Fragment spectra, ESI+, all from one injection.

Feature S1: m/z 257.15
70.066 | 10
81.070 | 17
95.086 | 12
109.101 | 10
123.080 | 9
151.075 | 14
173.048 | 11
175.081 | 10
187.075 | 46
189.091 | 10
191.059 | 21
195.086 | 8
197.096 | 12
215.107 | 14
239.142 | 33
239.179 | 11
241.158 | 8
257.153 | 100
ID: By mass alone: 151.075 C9H11O2+, 123.080 C8H11O+, 109.101 C8H13+, 95.086 C7H11+. It comes off at 34.0 min.

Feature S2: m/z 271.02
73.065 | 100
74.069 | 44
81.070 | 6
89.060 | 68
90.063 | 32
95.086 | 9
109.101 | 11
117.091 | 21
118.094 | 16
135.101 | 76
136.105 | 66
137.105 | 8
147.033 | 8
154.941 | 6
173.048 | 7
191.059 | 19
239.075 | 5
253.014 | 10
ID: Not annotated. It comes off at 34.0 min.

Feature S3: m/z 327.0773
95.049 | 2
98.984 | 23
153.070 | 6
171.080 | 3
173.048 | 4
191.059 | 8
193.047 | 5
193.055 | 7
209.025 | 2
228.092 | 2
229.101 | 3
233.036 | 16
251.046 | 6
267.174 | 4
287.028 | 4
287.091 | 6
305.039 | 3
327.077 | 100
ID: By mass alone: 95.049 C6H7O+. It comes off at 34.1 min.

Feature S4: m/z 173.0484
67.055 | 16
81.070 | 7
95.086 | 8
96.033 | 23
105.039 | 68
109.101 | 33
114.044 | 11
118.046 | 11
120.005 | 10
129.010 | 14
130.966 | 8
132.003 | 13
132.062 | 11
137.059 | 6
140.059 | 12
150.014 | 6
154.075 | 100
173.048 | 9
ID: Unassigned. It comes off at 33.9 min.

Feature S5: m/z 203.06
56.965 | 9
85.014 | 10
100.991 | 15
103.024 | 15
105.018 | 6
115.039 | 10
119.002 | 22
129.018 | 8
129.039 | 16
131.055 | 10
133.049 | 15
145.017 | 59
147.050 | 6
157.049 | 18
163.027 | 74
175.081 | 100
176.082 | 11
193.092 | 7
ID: Unknown. It comes off at 33.9 min.

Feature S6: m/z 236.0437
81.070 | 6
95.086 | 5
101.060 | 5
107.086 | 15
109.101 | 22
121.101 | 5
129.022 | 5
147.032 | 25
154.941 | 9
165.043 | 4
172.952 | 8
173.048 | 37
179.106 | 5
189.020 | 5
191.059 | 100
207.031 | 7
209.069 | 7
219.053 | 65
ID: By mass alone: 101.060 C5H9O2+. It comes off at 33.7 min.

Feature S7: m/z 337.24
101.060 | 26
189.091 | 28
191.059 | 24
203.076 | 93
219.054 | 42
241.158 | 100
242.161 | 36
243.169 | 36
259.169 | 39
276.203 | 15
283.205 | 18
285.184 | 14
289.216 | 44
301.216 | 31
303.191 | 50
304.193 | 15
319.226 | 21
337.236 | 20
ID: By mass alone: 101.060 C5H9O2+. It comes off at 34.1 min.

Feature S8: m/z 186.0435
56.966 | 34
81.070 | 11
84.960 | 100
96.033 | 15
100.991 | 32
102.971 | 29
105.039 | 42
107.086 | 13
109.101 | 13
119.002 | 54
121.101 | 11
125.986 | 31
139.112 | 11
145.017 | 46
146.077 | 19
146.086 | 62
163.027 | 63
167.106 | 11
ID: By mass alone: 107.086 C8H11+. It comes off at 34.0 min.

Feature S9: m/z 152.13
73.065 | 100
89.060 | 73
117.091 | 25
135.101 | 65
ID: No annotation. It comes off at 34.1 min.

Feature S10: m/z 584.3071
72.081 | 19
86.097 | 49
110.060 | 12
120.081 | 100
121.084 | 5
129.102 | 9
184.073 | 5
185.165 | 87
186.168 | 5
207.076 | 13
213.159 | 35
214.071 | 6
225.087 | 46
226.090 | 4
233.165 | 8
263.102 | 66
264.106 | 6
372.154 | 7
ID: By mass alone: 129.102 C6H13N2O+, 120.081 C8H10N+, 110.060 C6H8NO+. Commonly read as 120.081 (phenylalanine immonium), though other structures fit. It comes off at 33.9 min.

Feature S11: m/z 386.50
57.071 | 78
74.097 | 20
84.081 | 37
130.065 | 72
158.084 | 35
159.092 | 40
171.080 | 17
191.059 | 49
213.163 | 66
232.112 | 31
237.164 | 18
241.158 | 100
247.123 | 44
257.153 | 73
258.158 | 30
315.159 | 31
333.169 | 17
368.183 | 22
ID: By mass alone: 159.092 C10H11N2+, 130.065 C9H8N+. Commonly read as 159.092 (tryptophan immonium), 130.065 (indole methylene), though other structures fit. It comes off at 33.9 min.

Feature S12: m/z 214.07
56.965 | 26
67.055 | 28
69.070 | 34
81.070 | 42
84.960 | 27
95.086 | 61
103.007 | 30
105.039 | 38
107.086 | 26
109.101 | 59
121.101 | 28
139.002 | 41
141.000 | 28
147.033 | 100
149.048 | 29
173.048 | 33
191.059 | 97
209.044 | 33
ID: No confident match or formula. It comes off at 34.0 min.

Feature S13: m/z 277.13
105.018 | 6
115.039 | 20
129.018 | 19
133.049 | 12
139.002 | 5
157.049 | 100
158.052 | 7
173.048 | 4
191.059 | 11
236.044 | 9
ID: By mass alone: 115.039 C5H7O3+, 105.018 C3H5O4+. It comes off at 34.1 min.

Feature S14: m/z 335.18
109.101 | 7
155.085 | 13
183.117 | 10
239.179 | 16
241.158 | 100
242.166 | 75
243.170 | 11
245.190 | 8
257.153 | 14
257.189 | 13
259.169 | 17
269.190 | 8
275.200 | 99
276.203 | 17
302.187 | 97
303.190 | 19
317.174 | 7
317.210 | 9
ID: By mass alone: 155.085 C12H11+, 109.101 C8H13+. It comes off at 34.0 min.

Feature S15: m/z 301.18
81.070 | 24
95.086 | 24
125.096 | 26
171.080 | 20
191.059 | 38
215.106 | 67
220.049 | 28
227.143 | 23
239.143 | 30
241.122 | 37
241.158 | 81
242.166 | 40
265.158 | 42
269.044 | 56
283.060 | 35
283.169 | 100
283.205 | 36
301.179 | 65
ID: Likely calcium adduct ion: CaC11H30N2O3Na+. It comes off at 34.0 min.

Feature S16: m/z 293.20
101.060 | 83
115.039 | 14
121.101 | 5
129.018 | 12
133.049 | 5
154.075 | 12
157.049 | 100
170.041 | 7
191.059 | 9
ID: By mass alone: 101.060 C5H9O2+. It comes off at 34.1 min.

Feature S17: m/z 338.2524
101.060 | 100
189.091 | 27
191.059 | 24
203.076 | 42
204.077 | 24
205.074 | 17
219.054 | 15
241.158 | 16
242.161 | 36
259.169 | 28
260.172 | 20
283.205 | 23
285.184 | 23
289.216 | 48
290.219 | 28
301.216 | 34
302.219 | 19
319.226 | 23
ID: By mass alone: 101.060 C5H9O2+. It comes off at 33.9 min.

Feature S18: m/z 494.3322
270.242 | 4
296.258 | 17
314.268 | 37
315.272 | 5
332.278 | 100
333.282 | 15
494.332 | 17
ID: Unknown. It comes off at 34.0 min.

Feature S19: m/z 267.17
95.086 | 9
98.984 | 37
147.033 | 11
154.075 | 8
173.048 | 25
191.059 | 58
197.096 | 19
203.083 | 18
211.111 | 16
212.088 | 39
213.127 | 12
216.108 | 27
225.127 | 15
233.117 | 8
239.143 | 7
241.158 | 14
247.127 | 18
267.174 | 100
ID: By mass alone: 95.086 C7H11+. It comes off at 34.1 min.

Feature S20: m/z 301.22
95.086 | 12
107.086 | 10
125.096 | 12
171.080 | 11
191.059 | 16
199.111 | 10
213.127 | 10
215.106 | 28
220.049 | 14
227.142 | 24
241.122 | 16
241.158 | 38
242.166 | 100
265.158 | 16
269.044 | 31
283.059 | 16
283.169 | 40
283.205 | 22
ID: By mass alone: 125.096 C8H13O+, 95.086 C7H11+. It comes off at 34.1 min.

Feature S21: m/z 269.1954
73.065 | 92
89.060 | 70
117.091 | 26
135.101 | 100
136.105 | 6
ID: The ion at 135.101 would be the monomer if this is a proton-bound dimer. By mass alone: 135.101 C6H15O3+. It comes off at 33.9 min.

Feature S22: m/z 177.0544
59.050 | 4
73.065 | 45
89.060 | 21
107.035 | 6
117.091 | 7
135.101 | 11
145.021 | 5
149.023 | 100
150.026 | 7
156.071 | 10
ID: No confident match or formula. It comes off at 33.8 min.

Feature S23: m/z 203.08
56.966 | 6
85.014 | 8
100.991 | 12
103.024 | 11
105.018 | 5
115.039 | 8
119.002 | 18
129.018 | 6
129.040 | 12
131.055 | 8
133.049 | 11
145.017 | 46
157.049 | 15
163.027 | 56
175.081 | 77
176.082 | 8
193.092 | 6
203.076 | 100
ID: By mass alone: 157.049 C7H9O4+, 133.049 C5H9O4+, 129.018 C5H5O4+. It comes off at 34.0 min.

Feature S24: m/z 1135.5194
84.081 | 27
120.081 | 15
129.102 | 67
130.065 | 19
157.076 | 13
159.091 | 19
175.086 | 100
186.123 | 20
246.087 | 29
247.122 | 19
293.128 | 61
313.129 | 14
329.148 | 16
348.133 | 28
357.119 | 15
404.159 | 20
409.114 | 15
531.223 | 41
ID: By mass alone: 159.091 C10H11N2+, 157.076 C10H9N2+, 130.065 C9H8N+, 129.102 C6H13N2O+, 120.081 C8H10N+. Commonly read as 159.091 (tryptophan immonium), 130.065 (indole methylene), though other structures fit. It comes off at 33.8 min.

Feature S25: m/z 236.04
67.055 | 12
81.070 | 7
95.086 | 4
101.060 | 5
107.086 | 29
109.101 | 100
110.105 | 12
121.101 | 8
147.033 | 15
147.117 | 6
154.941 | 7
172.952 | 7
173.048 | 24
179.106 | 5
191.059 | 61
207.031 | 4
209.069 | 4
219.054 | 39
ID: Not annotated. It comes off at 34.1 min.

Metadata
Organism: Aspergillus wentii
Acquired on: Q Exactive
Dataset: FAC-MS A terreus
Tags: FAC-MS
MassIVE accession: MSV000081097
